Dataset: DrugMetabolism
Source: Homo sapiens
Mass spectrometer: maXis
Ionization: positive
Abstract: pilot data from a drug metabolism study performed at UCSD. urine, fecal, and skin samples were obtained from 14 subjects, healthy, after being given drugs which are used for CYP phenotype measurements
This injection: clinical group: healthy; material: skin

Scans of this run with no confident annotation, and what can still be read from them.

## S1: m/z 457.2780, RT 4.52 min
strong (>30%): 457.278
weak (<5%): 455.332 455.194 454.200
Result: Tentative composition C22H42NaO8+. This ion alone may not settle the call.

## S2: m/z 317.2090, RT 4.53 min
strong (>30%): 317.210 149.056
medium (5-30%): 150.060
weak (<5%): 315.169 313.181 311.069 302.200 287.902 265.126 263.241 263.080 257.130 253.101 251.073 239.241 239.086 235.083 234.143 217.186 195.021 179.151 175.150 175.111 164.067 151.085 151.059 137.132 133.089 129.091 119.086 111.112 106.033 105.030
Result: Tentative composition C20H29O3+. This scan alone may not settle the call.

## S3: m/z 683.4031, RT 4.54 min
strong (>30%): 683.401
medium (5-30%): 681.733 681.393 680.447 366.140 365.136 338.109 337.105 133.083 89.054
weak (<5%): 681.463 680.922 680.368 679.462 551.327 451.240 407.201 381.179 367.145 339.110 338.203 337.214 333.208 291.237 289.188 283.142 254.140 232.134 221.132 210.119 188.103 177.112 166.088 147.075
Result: Tentative composition C31H64NaO12S+. The call may need more than this one scan.
